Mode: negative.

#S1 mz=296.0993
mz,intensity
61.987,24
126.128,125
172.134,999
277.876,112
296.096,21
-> Candidate ion formulas, none certain: C10H18NO9-, score 0.52; C11H22NO4S2-, score 0.10. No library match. Eluted at 0.5 min. CE 30.

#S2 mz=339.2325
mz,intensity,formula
163.112,437,C11H15O- (loss of C12H16O)
256.903,12,
339.232,999,precursor
-> Tentatively 2,2`-Methylenebis(6-tert-butyl-p-cresol), Cc1cc(Cc2cc(C)cc(C(C)(C)C)c2O)c(O)c(C(C)(C)C)c1 (C23H32O2, [M-H]-). Class: Benzene and substituted derivatives. The spectrum may be mixed. Eluted at 0.5 min. CE 30.
Candidates for C23H32O2 [M-H]-, with the chance of each: 2,2`-Methylenebis(6-tert-butyl-p-cresol), Cc1cc(Cc2cc(C)cc(C(C)(C)C)c2O)c(O)c(C(C)(C)C)c1, p=0.51; Cc1cc(O)c(C(C)(C)C)cc1Cc1cc(C(C)(C)C)c(O)cc1C, p=0.03; other, p=0.46

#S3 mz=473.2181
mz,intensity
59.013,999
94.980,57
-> No formula scored well. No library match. Eluted at 0.5 min. CE 30.

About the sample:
Organism or sample type: Mus musculus
Acquired on: Thermo Q Exactive HF-X Orbitrap
Run details: extract: acetonitrile/methanol/water 4/4/2; method: HILIC negative mode; material: Liver; genotype: wild type; treatment: fed (control); chromatography: HILIC; Merck ZIC-HILIC (2.1x100 mm, 3.5 μm)
Project: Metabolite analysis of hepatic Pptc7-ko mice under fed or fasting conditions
